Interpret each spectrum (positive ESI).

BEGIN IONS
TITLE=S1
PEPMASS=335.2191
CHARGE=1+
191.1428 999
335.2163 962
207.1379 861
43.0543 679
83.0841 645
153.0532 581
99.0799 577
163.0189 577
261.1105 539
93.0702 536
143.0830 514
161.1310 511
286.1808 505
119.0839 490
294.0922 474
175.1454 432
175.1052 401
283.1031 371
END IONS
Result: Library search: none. No formula scored well. Fragments with one fitting formula: 99.0799 C6H11O+, 93.0702 C7H9+, 43.0543 C3H7+.

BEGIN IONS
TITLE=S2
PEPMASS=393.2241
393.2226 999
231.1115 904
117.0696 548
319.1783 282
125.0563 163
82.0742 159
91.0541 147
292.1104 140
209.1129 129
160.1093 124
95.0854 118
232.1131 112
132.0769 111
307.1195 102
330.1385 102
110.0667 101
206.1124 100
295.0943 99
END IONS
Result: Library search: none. No formula scored well. Fragments with one fitting formula: 117.0696 C9H9+, 95.0854 C7H11+, 91.0541 C7H7+.

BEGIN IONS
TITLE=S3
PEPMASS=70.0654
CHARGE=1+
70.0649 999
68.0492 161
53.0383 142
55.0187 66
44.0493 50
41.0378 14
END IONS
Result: Fragment formulas: 53.0383 C4H5+, 44.0493 C2H6N+, 41.0378 C3H5+. Best ion formula, uncertain: C4H8N+.

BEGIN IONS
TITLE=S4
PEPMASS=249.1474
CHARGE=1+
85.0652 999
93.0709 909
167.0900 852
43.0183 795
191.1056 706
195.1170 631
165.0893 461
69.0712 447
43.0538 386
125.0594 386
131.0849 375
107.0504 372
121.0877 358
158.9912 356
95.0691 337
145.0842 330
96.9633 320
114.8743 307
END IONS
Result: Fragment formulas: 191.1056 C12H15O2+, 85.0652 C5H9O+, 43.0183 C2H3O+. Best ion formula, uncertain: C15H21O3+.

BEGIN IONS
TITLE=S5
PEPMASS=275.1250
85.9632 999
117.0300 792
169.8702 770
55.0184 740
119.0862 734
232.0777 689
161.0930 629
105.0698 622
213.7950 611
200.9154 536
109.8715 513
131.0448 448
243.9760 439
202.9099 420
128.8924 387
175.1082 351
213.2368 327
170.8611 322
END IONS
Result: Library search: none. No formula scored well. Fragments with one fitting formula: 105.0698 C8H9+, 55.0184 C3H3O+.

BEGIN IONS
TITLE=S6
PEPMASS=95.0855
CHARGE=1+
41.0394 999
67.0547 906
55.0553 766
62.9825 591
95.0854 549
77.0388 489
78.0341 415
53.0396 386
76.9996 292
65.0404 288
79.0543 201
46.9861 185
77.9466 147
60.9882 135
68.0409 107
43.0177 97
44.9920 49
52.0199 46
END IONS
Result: Best ion formula, uncertain: C7H11+. The call may need more than this one scan.

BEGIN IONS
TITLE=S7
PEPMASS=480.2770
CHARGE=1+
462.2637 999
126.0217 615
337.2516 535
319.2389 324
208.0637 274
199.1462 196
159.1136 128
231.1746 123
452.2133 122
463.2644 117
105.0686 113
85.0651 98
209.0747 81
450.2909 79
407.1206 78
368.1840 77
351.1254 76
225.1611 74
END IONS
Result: Ion formula C26H42NO5S+; adduct and structure open.

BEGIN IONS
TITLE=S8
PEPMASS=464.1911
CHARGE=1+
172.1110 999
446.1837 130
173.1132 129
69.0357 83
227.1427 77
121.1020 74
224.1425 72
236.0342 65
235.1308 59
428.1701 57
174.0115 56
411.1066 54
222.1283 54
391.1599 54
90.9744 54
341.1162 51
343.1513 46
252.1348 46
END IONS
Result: Fragment formulas: 428.1701 C23H26NO7+, 227.1427 C16H19O+, 224.1425 C16H18N+, 172.1110 C12H14N+. Likely CCc1cccc2c3c([nH]c12)C(CC)(CC(=O)OC1OC(C(=O)O)C(O)C(O)C1O)OCC3 or a close isomer (C23H29NO9, [M+H]+). Likely class: Organooxygen compounds.
Candidates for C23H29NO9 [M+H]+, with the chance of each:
  CCc1cccc2c3c([nH]c12)C(CC)(CC(=O)OC1OC(C(=O)O)C(O)C(O)C1O)OCC3 (0.82)
  something else (0.18)

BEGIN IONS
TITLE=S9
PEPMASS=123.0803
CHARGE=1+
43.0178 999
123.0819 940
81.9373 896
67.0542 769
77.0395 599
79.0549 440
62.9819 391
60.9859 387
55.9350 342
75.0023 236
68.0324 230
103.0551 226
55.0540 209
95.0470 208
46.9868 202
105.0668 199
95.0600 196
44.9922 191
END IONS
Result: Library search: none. No formula scored well. Neutral losses: C2H6O to 77.0395. Fragments with one fitting formula: 67.0542 C5H7+, 55.0540 C4H7+, 43.0178 C2H3O+.

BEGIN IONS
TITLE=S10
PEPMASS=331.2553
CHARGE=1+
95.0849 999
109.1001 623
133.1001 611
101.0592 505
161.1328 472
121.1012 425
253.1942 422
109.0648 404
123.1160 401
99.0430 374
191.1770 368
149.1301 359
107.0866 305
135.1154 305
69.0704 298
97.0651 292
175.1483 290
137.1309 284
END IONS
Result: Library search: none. No formula scored well. Fragments with one fitting formula: 121.1012 C9H13+, 101.0592 C5H9O2+, 95.0849 C7H11+.

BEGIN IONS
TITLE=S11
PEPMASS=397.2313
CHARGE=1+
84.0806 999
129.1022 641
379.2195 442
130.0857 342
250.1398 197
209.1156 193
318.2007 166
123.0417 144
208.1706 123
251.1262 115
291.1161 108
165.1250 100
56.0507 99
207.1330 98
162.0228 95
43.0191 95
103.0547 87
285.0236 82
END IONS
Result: C20H33N2O6+; most likely C20H32N2O6 as [M+H]+. No structure assigned. A better scan would help confirm this.

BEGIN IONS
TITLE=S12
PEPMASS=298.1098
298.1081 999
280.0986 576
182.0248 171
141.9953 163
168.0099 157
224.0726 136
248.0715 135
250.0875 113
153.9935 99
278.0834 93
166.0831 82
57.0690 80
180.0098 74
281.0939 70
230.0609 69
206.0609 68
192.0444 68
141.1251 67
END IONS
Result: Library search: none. Tentative formulas, best first: C14H20NO4S+ (score 0.31, explains 40%). Neutral losses: H2O to 280.0986.

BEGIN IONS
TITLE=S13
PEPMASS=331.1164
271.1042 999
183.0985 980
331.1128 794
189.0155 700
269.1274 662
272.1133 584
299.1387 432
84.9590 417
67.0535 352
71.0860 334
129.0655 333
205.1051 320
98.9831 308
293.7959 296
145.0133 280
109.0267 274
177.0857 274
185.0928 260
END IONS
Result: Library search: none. No formula scored well. Fragments with one fitting formula: 129.0655 C5H9N2O2+, 71.0860 C5H11+, 67.0535 C5H7+.

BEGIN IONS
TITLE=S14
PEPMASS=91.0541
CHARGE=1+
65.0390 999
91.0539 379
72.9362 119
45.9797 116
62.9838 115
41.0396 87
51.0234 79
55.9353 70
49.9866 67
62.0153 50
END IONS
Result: Best ion formula, uncertain: C7H7+. The call may need more than this one scan.

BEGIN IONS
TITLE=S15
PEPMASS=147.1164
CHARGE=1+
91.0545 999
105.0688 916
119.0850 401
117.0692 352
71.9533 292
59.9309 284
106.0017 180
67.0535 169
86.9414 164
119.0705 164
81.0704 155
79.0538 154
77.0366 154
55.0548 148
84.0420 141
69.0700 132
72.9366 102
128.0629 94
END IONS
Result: Ion formula C11H15+; adduct and structure open. A better scan would help confirm this.

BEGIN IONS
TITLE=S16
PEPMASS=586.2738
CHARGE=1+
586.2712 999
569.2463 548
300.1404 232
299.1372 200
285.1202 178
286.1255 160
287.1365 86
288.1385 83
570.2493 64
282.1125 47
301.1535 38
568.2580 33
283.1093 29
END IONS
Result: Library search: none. Tentative formulas, best first: C30H40N3O9+ (score 0.34, explains 84%). Neutral losses: NH3 to 569.2463.

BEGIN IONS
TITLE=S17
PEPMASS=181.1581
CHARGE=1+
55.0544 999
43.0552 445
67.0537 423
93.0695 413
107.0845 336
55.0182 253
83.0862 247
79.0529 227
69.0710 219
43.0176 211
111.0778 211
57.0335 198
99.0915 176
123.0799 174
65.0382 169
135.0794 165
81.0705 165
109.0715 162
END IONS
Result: Best ion formula, uncertain: C12H21O+.

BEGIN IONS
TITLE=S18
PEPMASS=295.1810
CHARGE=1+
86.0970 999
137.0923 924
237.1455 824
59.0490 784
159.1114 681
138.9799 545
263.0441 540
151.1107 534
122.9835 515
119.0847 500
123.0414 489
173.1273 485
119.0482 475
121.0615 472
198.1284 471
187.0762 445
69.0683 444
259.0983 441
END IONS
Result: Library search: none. No formula scored well. Fragments with one fitting formula: 119.0847 C9H11+, 59.0490 C3H7O+.

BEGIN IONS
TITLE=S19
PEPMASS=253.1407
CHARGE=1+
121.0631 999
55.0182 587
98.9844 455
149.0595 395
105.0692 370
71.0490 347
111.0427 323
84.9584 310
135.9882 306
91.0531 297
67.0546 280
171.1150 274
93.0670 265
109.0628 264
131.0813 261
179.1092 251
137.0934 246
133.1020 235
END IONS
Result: Best ion formula, uncertain: C12H22NaO4+.

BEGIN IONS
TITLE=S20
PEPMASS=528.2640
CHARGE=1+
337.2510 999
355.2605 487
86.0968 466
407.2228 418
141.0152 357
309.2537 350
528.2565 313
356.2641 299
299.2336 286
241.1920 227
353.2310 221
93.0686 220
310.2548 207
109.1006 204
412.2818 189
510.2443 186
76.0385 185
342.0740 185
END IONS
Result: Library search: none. No formula scored well. Fragments with one fitting formula: 109.1006 C8H13+, 86.0968 C5H12N+, 76.0385 C2H6NO2+.

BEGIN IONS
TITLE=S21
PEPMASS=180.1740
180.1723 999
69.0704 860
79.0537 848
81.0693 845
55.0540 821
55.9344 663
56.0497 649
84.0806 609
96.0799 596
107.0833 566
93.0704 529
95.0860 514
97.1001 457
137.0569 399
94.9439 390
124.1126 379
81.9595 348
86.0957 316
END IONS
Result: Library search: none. Tentative formulas, best first: C12H22N+ (score 0.47, explains 49%). Fragments with one fitting formula: 81.0693 C6H9+, 79.0537 C6H7+, 69.0704 C5H9+.

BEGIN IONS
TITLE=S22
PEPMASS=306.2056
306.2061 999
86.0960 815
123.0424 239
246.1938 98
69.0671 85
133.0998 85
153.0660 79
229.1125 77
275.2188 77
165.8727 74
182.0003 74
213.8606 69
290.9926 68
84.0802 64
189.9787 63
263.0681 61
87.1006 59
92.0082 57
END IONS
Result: Best ion formula, uncertain: C18H28NO3+.

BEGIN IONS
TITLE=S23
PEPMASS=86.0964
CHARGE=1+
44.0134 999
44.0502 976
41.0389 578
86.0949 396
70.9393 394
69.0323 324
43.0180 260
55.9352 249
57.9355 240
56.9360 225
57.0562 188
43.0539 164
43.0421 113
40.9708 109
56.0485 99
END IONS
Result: Best ion formula, uncertain: C5H12N+. The call may need more than this one scan.

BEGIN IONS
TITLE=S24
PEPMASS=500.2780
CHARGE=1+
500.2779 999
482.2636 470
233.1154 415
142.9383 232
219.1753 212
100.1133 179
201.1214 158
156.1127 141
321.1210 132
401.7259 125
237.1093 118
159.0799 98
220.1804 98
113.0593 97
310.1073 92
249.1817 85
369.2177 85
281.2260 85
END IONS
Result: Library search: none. No formula scored well. Fragments with one fitting formula: 156.1127 C7H14N3O+, 113.0593 C6H9O2+.

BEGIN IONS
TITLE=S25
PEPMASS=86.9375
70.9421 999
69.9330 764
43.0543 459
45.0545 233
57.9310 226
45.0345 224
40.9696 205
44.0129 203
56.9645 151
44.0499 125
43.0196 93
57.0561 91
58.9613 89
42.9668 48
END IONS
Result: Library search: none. No formula scored well.

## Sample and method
Organism or sample type: Homo sapiens
Mass spectrometer: 6545 Q-TOF LC/MS
Study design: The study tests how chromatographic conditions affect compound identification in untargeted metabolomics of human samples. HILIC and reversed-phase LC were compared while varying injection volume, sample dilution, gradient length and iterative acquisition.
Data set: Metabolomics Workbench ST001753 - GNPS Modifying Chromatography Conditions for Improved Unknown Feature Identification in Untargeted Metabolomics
